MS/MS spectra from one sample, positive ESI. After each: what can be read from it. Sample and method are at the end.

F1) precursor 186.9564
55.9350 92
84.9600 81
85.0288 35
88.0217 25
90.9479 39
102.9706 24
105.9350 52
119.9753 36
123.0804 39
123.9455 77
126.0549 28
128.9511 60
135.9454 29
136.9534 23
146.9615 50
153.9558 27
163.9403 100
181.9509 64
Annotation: Likely inorganic or metal-containing ion. (p = 0.80). RT = 145 s

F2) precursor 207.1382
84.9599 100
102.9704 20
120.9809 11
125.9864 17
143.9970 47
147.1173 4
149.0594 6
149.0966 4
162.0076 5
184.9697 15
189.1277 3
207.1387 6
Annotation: The ion is C13H19O2+. This scan alone may not settle the call. Some main peaks are unassigned, so the spectrum may be mixed. RT = 146 s

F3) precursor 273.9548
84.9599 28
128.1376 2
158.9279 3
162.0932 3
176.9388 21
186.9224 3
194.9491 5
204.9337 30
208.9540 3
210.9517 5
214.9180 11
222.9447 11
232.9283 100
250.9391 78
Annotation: Likely inorganic or metal-containing ion. (p = 0.80). RT = 147 s

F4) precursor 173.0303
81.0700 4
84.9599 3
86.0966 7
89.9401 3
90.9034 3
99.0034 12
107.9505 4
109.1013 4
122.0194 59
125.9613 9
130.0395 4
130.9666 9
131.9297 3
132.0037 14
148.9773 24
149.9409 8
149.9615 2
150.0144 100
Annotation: Likely inorganic or metal-containing ion. This scan alone may not settle the call. (p = 0.78). RT = 147 s

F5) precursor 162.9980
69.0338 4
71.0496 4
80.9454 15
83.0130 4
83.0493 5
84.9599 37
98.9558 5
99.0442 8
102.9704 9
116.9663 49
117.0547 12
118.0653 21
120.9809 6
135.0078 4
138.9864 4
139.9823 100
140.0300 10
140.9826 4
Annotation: Likely inorganic or metal-containing ion. This scan alone may not settle the call. (p = 0.78). RT = 147 s

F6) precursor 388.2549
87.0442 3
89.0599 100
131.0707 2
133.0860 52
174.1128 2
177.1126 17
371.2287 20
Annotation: Likely Octaethylene glycol, OCCOCCOCCOCCOCCOCCOCCOCCO (C16H34O9, [M+NH4]+). Class: Organooxygen compounds. (p = 0.73). RT = 148 s.
Chance of each structure for C16H34O9 [M+NH4]+: Octaethylene glycol, OCCOCCOCCOCCOCCOCCOCCOCCO (0.73); other (0.27)
Peak formulas, by exact mass: 89.0599: C4H9O2+; 133.0860: C6H13O3+; 177.1126: C8H17O4+; 371.2287: C16H35O9+ (loss of NH3)

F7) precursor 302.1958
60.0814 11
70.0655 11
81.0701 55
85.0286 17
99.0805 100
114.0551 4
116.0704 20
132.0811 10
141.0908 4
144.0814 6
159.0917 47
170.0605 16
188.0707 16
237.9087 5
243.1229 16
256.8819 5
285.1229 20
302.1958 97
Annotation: The ion is C15H28NO5+. This scan alone may not settle the call. (p = 0.93). RT = 149 s.
Chance of each structure for C15H27NO5 [M+H]+: CC1CCCC(CC(=O)OC(CC(=O)[O-])C[N+](C)(C)C)O1 (in silico) (0.10); other (0.90)
Peak formulas, by exact mass: 60.0814: C3H10N+; 70.0655: C4H8N+; 81.0701: C6H9+; 85.0286: C4H5O2+; 99.0805: C6H11O+; 114.0551: C5H8NO2+ (loss of C10H20O3); 116.0704: C5H10NO2+ (loss of C10H18O3); 132.0811: C9H10N+ (loss of C6H18O5); 144.0814: C10H10N+ (loss of C5H18O5); 243.1229: C12H19O5+ (loss of C3H9N); 302.1958: C15H28NO5+ precursor

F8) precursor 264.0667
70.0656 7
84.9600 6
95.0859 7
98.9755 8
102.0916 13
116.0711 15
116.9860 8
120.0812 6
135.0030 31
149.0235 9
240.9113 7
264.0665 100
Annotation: By mass alone: 116.0711 C5H10NO2+, 102.0916 C5H12NO+, 70.0656 C4H8N+. Often a marker: 70.0656 (proline immonium); isomers are possible. RT = 151 s

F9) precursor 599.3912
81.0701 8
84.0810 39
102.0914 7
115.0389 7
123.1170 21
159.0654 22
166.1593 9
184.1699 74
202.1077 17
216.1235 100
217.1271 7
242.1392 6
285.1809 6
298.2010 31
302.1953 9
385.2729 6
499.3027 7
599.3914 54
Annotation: Tentative composition C31H55N2O9+. (p = 0.67). RT = 152 s.
Peak formulas, by exact mass: 81.0701: C6H9+; 84.0810: C5H10N+; 102.0914: C5H12NO+; 115.0389: C5H7O3+; 123.1170: C9H15+; 159.0654: C7H11O4+; 166.1593: C11H20N+; 184.1699: C11H22NO+; 202.1077: C9H16NO4+; 216.1235: C10H18NO4+; 242.1392: C12H20NO4+; 285.1809: C14H25N2O4+; 298.2010: C16H28NO4+; 302.1953: C15H28NO5+; 499.3027: C25H43N2O8+ (loss of C6H12O); 599.3914: C31H55N2O9+ precursor

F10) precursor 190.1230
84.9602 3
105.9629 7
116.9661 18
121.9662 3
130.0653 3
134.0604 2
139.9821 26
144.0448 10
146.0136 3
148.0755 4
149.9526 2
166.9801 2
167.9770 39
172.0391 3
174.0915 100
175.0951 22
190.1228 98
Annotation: Tentative composition C12H16NO+. This ion alone may not settle the call. RT = 152 s

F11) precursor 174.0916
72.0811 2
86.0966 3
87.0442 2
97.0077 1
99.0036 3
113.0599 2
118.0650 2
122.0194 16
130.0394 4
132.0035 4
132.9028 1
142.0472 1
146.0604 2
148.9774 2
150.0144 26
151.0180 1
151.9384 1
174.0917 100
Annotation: By mass alone: 118.0650 C8H8N+. RT = 152 s

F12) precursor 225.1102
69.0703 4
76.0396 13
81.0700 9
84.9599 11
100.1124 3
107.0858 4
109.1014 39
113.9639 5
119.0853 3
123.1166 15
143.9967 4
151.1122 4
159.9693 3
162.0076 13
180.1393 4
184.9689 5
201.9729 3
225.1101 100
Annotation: Ion C10H18NaO4+, likely [M+Na]+ of C10H18O4; structure open. This ion alone may not settle the call. (p = 0.84). RT = 153 s.
Peak formulas, by exact mass: 69.0703: C5H9+ (loss of C5H9NaO4); 81.0700: C6H9+ (loss of C4H9NaO4); 107.0858: C8H11+ (loss of C2H7NaO4); 109.1014: C8H13+ (loss of C2H5NaO4); 119.0853: C9H11+ (loss of CH7NaO4); 123.1166: C9H15+ (loss of CH3NaO4); 151.1122: C10H15O+ (loss of H3NaO3); 225.1101: C10H18NaO4+ precursor

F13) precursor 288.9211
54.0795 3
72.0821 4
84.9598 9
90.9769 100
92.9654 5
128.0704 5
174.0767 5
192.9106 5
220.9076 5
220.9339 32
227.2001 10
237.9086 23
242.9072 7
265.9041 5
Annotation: Likely inorganic or metal-containing ion. (p = 0.80). RT = 153 s

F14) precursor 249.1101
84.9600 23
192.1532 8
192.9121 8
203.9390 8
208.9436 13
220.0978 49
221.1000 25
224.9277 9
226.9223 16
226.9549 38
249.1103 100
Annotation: Tentative composition C12H18NaO4+. This scan alone may not settle the call. Some main peaks are unassigned, so the spectrum may be mixed. RT = 154 s

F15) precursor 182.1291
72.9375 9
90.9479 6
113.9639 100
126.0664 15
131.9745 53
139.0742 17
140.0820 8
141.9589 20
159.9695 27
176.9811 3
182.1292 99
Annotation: Tentative composition C9H16N3O+. The call may need more than this one scan. Some main peaks are unassigned, so the spectrum may be mixed. RT = 155 s

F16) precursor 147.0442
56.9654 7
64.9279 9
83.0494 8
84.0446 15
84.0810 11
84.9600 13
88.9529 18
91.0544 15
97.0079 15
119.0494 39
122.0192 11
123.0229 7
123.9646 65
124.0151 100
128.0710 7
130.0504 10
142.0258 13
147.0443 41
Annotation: Precursor loses CO to 119.0494. By mass alone: 91.0544 C7H7+, 84.0810 C5H10N+, 84.0446 C4H6NO+, 83.0494 C5H7O+. Often a marker: 91.0544 (benzyl or tropylium), 84.0446 (glutamate or glutamine fragment); isomers are possible. RT = 156 s

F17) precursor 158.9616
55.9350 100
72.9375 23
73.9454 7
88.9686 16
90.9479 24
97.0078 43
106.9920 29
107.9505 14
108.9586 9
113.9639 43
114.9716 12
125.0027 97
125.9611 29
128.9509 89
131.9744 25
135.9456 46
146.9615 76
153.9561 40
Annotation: Likely inorganic or metal-containing ion. (p = 0.80). RT = 156 s

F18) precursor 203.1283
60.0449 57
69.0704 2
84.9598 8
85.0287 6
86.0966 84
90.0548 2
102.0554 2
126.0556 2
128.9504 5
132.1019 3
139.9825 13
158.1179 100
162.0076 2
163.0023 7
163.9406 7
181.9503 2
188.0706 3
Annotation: By mass alone: 158.1179 C8H16NO2+, 86.0966 C5H12N+, 85.0287 C4H5O2+. Often a marker: 86.0966 (leucine or isoleucine immonium); isomers are possible. RT = 156 s

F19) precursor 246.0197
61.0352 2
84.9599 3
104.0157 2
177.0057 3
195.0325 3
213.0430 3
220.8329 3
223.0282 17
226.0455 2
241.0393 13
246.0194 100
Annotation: Likely metal adduct ion. (p = 0.77). RT = 158 s

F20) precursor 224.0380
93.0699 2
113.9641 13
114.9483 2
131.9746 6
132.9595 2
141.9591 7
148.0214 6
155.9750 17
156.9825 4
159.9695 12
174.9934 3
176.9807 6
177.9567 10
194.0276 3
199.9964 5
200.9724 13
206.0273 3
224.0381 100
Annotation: Likely inorganic or metal-containing ion. (p = 0.80). RT = 158 s

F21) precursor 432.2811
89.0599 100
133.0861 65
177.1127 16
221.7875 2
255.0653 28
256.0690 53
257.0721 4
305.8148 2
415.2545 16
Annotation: Tentatively Nonaethylene glycol, OCCOCCOCCOCCOCCOCCOCCOCCOCCO (C18H38O10, [M+NH4]+). Class: Organooxygen compounds. (p = 0.68). RT = 158 s.
Chance of each structure for C18H38O10 [M+NH4]+: Nonaethylene glycol, OCCOCCOCCOCCOCCOCCOCCOCCOCCO (0.68); other (0.32)
Peak formulas, by exact mass: 89.0599: C4H9O2+; 133.0861: C6H13O3+; 177.1127: C8H17O4+; 415.2545: C18H39O10+ (loss of NH3)

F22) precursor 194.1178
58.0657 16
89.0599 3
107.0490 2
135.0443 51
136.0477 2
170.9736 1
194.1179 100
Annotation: Tentatively (4-carboxyphenyl)methyl-trimethylazanium, C[N+](C)(C)Cc1ccc(C(=O)O)cc1 (C11H16NO2, [M]+). (p = 0.58). RT = 159 s.
Chance of each structure for C11H16NO2 [M]+: (4-carboxyphenyl)methyl-trimethylazanium, C[N+](C)(C)Cc1ccc(C(=O)O)cc1 (0.58); (3-carboxyphenyl)methyl-trimethylazanium, C[N+](C)(C)Cc1cccc(C(=O)O)c1 (0.06); other (0.36)
Peak formulas, by exact mass: 58.0657: C3H8N+ (loss of C8H8O2); 107.0490: C7H7O+ (loss of C4H9NO); 135.0443: C8H7O2+ (loss of C3H9N); 194.1179: C11H16NO2+ precursor

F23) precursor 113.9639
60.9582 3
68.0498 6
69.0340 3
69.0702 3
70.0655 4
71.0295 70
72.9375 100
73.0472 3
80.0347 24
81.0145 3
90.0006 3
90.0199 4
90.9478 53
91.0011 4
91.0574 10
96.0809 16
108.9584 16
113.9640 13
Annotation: Probably not a sample metabolite as such: iron adduct ion, FeC2H4NO+. (p = 0.97). RT = 159 s

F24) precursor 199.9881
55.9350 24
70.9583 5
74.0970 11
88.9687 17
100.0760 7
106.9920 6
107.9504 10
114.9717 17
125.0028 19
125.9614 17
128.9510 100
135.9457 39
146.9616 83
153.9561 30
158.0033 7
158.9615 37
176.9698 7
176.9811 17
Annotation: Likely inorganic or metal-containing ion. (p = 0.80). RT = 159 s

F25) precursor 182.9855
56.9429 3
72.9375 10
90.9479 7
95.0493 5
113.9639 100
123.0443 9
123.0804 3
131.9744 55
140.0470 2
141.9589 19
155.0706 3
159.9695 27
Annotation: Likely inorganic or metal-containing ion. (p = 0.80). RT = 161 s
